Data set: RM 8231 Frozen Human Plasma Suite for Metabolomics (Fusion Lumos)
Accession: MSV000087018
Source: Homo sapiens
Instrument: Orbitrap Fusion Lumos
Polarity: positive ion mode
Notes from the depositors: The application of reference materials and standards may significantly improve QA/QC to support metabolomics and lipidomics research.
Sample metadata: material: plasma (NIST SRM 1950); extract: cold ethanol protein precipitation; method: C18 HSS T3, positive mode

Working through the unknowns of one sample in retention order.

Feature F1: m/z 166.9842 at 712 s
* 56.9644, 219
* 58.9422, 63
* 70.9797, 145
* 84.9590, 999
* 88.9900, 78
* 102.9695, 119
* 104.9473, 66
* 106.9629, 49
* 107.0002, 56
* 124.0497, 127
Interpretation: Reads as inorganic or metal-containing ion. Confidence 0.80.

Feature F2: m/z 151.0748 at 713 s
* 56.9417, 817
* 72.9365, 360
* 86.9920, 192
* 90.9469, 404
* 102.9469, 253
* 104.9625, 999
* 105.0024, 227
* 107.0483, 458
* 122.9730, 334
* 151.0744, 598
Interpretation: Ion formula probably C9H11O2+. Another ion of the same compound would help confirm this. Some main peaks are unassigned, so the spectrum may be mixed.

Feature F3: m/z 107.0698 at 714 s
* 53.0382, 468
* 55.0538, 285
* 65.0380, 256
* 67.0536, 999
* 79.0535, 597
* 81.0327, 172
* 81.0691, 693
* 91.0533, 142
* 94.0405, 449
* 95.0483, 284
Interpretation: Ion formula probably C4H11O3+. Some main peaks are unassigned, so the spectrum may be mixed.

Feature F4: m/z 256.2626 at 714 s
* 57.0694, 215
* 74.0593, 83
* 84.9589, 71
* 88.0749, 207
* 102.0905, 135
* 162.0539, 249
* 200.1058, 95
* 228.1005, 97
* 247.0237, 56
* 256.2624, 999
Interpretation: Composition C16H34NO+; not identified further. This scan alone may not settle the call. Confidence 0.98.
Assigned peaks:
- 256.2624 precursor
- 102.0905 C5H12NO+
- 88.0749 C4H10NO+
- 74.0593 C3H8NO+
- 57.0694 C4H9+

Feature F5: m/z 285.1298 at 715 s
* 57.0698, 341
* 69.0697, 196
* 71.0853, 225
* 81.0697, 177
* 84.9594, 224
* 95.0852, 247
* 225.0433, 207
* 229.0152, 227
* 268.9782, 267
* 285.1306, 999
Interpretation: Small ions: 95.0852 C7H11+, 81.0697 C6H9+, 71.0853 C5H11+, 69.0697 C5H9+, 57.0698 C4H9+. Formula: undetermined. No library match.

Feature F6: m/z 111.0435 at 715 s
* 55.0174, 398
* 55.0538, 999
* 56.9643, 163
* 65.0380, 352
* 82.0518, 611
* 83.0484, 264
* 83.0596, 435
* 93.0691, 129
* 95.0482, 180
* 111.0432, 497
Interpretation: Likely formula C6H6O2 ([M+H]+, ion C6H7O2+). Confidence 0.72.
Chance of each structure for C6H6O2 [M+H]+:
- Hydroquinone, Oc1ccc(O)cc1, p=0.05
- Resorcinol, Oc1cccc(O)c1, p=0.04
- Catechol, Oc1ccccc1O, p=0.04
- none of these, p=0.87
Assigned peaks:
- 111.0432 precursor
- 83.0484 C5H7O+ (loss of CO)
- 65.0380 C5H5+ (loss of CH2O2)
- 55.0538 C4H7+ (loss of C2O2)
- 55.0174 C3H3O+ (loss of C3H4O)

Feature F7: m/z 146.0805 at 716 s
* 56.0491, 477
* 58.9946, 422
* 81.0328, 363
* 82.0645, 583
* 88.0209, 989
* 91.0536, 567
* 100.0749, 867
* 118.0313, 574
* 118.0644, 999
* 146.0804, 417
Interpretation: Ion formula probably C6H12NO3+. Confidence 0.51.
Assigned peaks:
- 146.0804 precursor
- 100.0749 C5H10NO+ (loss of CH2O2)
- 82.0645 C5H8N+ (loss of CH2O2 + H2O)
- 81.0328 C5H5O+ (loss of CH7NO2)
- 56.0491 C3H6N+ (loss of C3H6O3)

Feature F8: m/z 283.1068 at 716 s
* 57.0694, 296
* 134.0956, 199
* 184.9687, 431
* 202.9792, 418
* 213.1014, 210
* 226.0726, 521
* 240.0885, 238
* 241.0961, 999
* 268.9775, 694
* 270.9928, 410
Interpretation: Ion formula probably C16H15N2O3+.

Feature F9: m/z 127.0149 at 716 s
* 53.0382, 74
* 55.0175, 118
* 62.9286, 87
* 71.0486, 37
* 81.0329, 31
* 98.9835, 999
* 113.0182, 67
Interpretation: [M+H]+ of C2H7O4P, probably Ethyl dihydrogen phosphate, CCOP(=O)(O)O. Likely class: Organic phosphoric acids and derivatives. Confidence 0.71.
Chance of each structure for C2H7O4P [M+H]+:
- Ethyl dihydrogen phosphate, CCOP(=O)(O)O, p=0.71
- CCOO[PH](=O)O (in silico), p=0.03
- none of these, p=0.26
Assigned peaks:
- 98.9835 H4O4P+ (loss of C2H4)

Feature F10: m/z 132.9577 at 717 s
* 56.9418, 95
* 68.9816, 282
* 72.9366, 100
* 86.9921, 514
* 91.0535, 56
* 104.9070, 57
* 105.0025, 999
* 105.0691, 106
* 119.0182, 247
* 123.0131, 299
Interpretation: Formula: undetermined. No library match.

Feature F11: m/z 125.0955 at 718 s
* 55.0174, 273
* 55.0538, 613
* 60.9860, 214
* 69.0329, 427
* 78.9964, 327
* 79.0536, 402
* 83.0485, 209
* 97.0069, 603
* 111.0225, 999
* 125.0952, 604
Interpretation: Likely formula C8H12O ([M+H]+, ion C8H13O+).

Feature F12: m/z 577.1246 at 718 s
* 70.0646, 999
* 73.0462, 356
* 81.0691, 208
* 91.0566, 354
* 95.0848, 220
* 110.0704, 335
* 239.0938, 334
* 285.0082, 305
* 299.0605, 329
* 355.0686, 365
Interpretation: Small ions: 110.0704 C5H8N3+, 95.0848 C7H11+, 81.0691 C6H9+, 70.0646 C4H8N+. Often a marker: 110.0704 (histidine immonium), 70.0646 (proline immonium); isomers are possible. Formula: undetermined. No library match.

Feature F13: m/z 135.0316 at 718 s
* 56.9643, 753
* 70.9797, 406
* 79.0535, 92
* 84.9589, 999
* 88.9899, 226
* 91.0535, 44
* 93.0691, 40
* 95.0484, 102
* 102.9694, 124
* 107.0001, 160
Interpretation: Precursor loses C2H4 to 107.0001, C2H6O to 88.9899. Formula: undetermined. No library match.

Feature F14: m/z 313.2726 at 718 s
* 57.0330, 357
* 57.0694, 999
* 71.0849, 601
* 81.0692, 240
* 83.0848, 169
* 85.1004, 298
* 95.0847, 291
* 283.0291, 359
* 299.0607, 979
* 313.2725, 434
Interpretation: Tentatively the lipid MG 16:0 (C19H38O4, [M+H-H2O]+). Confidence 0.63.
Assigned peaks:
- 313.2725 precursor
- 95.0847 C7H11+
- 85.1004 C6H13+
- 83.0848 C6H11+
- 81.0692 C6H9+
- 71.0849 C5H11+
- 57.0694 C4H9+
- 57.0330 C3H5O+

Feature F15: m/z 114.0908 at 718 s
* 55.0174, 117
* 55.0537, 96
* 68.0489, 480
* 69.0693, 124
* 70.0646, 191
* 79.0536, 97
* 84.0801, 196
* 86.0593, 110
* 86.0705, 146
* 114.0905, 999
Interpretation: Likely formula C6H11NO ([M+H]+, ion C6H12NO+). Confidence 0.72.
Chance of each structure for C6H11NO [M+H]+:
- Caprolactam, OC1=NCCCCC1, p=0.33
- 2-imino-4-methylpentanal, CC(C)CC(=N)C=O, p=0.05
- 2-iminohexanal, CCCCC(=N)C=O, p=0.05
- none of these, p=0.57
Assigned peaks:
- 114.0905 precursor
- 86.0593 C4H8NO+ (loss of C2H4)
- 84.0801 C5H10N+ (loss of CH2O)
- 79.0536 C6H7+ (loss of H2O + NH3)
- 70.0646 C4H8N+ (loss of C2H4O)
- 69.0693 C5H9+ (loss of CH3NO)
- 68.0489 C4H6N+ (loss of C2H6O)
- 55.0537 C4H7+ (loss of C2H5NO)
- 55.0174 C3H3O+ (loss of C3H9N)

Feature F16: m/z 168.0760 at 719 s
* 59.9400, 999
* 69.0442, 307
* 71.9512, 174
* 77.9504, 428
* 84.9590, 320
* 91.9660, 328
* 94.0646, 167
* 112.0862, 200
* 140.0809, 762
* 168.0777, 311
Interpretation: Ion formula probably C7H10N3O2+. This scan alone may not settle the call. Some main peaks are unassigned, so the spectrum may be mixed.

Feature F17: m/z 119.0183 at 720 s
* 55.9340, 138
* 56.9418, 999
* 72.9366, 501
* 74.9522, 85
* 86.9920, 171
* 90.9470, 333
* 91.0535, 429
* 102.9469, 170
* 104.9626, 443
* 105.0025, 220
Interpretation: Reads as inorganic or metal-containing ion. Confidence 0.80.

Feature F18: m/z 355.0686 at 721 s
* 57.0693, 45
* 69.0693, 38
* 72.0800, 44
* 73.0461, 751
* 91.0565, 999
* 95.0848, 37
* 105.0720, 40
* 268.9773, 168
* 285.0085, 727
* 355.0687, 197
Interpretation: Reads as siloxane background ion. Confidence 0.95.

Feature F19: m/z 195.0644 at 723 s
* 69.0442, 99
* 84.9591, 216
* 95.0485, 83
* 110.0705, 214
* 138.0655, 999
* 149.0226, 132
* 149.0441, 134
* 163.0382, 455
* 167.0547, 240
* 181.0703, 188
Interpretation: Likely formula C10H10O4 ([M+H]+, ion C10H11O4+). Some main peaks are unassigned, so the spectrum may be mixed.

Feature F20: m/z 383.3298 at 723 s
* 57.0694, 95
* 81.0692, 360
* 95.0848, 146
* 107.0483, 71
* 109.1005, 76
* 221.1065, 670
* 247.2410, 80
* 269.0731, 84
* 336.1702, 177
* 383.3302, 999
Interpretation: Composition C27H43O+; not identified further.

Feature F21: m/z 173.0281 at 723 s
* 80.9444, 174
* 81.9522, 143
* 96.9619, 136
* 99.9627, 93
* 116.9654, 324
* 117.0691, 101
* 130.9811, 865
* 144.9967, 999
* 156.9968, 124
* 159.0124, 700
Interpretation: Reads as inorganic or metal-containing ion. This scan alone may not settle the call. Confidence 0.78.

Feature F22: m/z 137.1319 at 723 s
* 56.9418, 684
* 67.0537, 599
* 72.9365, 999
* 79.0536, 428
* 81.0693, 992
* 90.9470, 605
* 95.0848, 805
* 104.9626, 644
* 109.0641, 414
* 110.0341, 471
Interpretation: Ion formula probably C10H17+. Some main peaks are unassigned, so the spectrum may be mixed.

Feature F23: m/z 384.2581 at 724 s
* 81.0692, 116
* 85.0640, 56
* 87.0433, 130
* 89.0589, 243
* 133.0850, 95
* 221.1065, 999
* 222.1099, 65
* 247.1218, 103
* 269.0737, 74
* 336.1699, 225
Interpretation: Composition C17H38NO8+; not identified further. This scan alone may not settle the call. Some main peaks are unassigned, so the spectrum may be mixed.

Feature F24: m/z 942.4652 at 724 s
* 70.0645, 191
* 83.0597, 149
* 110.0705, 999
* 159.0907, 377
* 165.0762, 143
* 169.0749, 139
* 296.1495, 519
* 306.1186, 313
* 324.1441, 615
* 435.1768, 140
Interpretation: [M+H]+ of C43H63N11O13; a weak lead is CC(C)CC(NC(=O)C(CC(C)C)NC(=O)C(CO)NC(=O)C(C)NC(=O)C(CO)NC(=O)C(CCC(=O)O)NC(=O)C(Cc1c[nH]c2ccccc12)NC(=O)C(N)Cc1cnc[nH]1)C(=O)O or something close to it. Confidence 0.65.
Chance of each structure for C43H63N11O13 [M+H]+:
- CC(C)CC(NC(=O)C(CC(C)C)NC(=O)C(CO)NC(=O)C(C)NC(=O)C(CO)NC(=O)C(CCC(=O)O)NC(=O)C(Cc1c[nH]c2ccccc12)NC(=O)C(N)Cc1cnc[nH]1)C(=O)O, p=0.65
- none of these, p=0.35
Assigned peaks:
- 324.1441 C17H18N5O2+
- 296.1495 C16H18N5O+
- 169.0749 C11H9N2+
- 165.0762 C7H9N4O+
- 159.0907 C10H11N2+
- 110.0705 C5H8N3+
- 83.0597 C4H7N2+
- 70.0645 C4H8N+

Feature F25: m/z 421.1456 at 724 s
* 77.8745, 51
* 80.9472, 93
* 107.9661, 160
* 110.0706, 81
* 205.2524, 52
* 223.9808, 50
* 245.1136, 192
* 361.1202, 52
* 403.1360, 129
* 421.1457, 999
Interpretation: Composition C19H26NaO9+; not identified further. This scan alone may not settle the call.

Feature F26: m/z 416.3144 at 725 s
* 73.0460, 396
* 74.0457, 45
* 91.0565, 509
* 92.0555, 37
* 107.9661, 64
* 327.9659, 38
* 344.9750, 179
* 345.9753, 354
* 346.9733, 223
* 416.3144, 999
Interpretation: Formula: undetermined. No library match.

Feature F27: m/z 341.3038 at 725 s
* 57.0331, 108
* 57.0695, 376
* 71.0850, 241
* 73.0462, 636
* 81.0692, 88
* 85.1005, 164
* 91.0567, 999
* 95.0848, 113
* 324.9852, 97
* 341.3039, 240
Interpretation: Composition C21H41O3+; not identified further. Some main peaks are unassigned, so the spectrum may be mixed.

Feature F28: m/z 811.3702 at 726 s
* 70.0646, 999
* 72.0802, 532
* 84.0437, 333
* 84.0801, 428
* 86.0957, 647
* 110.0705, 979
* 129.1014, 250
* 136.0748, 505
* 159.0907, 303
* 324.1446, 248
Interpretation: Likely formula C37H50N10O11 ([M+H]+, ion C37H51N10O11+). This scan alone may not settle the call. Confidence 0.79.
Assigned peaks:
- 324.1446 C19H20N2O3+•
- 159.0907 C10H11N2+
- 136.0748 C8H10NO+
- 129.1014 C6H13N2O+
- 110.0705 C5H8N3+
- 86.0957 C5H12N+
- 84.0801 C5H10N+
- 84.0437 C4H6NO+
- 72.0802 C4H10N+
- 70.0646 C4H8N+

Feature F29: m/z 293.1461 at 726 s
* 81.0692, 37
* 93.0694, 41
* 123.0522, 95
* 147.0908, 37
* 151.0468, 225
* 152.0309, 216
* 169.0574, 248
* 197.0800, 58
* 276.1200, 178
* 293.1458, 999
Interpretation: Tentatively the lipid FA 8:1 amide of glutamine (C13H22N2O4, [M+Na]+). Confidence 0.54.
Assigned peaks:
- 293.1458 precursor
- 197.0800 C10H13O4+ (loss of C3H9N2Na)
- 169.0574 C5H10N2NaO3+
- 152.0309 C5H7NNaO3+
- 151.0468 C5H8N2NaO2+
- 147.0908 C9H11N2+
- 123.0522 C4H8N2NaO+
- 93.0694 C7H9+
- 81.0692 C6H9+

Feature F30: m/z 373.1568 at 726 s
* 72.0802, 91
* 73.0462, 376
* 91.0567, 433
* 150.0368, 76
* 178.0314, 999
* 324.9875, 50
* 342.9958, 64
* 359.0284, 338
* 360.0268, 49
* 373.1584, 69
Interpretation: [M+H]+ of C20H24N2O3S, probably Desacetyldiltiazem, COc1ccc(C2Sc3ccccc3N(CCN(C)C)C(=O)C2O)cc1. Likely class: Benzothiazepines. Confidence 0.73.
Chance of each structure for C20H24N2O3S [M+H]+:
- Desacetyldiltiazem, COc1ccc(C2Sc3ccccc3N(CCN(C)C)C(=O)C2O)cc1, p=0.73
- none of these, p=0.27
Assigned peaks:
- 373.1584 precursor
- 178.0314 C9H8NOS+
- 150.0368 C8H8NS+
- 91.0567 C4H11S+
- 72.0802 C4H10N+

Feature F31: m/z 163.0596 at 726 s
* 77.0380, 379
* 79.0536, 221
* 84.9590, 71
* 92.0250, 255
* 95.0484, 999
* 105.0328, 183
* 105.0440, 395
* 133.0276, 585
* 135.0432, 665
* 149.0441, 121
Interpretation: Ion formula probably C6H11O5+. Another ion of the same compound would help confirm this.

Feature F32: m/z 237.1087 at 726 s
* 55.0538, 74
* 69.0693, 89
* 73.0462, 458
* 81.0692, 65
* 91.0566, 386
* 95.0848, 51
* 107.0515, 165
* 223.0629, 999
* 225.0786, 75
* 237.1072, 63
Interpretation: Reads as siloxane background ion. Confidence 0.95.

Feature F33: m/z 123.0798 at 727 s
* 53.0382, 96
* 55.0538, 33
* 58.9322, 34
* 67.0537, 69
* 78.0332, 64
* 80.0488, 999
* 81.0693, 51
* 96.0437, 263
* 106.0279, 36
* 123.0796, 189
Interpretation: Ion formula probably C8H11O+. This scan alone may not settle the call.

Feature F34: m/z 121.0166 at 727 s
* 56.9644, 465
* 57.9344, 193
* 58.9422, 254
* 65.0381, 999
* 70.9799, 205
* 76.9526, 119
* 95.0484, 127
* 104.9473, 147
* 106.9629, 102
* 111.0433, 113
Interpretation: Reads as inorganic or metal-containing ion. Confidence 0.80.
